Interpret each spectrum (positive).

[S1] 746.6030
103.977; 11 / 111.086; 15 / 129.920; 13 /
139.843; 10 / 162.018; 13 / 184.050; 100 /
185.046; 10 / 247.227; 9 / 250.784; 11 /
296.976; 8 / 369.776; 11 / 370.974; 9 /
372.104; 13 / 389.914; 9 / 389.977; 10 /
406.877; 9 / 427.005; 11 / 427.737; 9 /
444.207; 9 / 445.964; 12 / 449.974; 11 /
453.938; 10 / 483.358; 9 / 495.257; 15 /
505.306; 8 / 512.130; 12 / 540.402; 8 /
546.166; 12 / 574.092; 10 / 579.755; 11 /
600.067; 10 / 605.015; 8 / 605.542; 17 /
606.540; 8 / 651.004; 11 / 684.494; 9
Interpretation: Tentative composition C42H85NO7P+. Elutes at 4.8 min.

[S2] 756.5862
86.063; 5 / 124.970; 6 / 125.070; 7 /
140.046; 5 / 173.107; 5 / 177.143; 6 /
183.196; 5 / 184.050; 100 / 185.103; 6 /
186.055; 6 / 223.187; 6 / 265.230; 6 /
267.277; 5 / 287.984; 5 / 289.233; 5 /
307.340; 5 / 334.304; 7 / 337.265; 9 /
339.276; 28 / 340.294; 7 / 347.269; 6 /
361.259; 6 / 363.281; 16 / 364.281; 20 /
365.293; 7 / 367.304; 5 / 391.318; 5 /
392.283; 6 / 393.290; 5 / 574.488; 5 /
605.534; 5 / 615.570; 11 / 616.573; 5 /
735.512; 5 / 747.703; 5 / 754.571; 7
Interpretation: Losses from the precursor: C2H8NO4P to 615.570. No formula scored well. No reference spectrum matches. Elutes at 6.3 min.

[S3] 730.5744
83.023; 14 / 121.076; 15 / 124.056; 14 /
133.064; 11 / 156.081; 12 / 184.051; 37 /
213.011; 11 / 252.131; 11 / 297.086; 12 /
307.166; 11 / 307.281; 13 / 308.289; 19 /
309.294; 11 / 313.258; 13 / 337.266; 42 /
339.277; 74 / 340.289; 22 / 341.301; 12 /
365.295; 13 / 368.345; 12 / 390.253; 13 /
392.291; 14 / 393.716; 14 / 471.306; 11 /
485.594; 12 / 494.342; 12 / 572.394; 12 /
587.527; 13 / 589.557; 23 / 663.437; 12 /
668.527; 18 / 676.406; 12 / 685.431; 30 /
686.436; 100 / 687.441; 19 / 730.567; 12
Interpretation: Losses from the precursor: C2H8NO4P to 589.557. Tentative composition C41H81NO7P+. Some main peaks are unassigned, so the spectrum may be mixed. Elutes at 7.4 min.

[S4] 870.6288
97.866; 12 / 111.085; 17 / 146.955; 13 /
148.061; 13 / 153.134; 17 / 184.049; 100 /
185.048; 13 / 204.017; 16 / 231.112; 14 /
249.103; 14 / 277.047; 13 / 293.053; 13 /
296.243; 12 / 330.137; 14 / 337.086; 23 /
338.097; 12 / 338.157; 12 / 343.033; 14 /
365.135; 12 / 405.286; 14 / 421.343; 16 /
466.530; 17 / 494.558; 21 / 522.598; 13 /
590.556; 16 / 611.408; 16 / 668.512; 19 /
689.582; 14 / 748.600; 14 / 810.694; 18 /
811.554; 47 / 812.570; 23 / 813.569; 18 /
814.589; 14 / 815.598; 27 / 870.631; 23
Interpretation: Losses from the precursor: C3H9N to 811.554. No formula scored well. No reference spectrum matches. Elutes at 7.6 min.

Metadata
MS platform: maXis
Study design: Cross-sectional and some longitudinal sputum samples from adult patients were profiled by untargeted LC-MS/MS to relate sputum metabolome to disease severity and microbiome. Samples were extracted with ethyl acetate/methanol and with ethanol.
Run type: blank
Method: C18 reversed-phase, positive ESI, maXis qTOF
Study: Cross Sectional CF Sputum Samples
Tags: cystic fibrosis, sputum
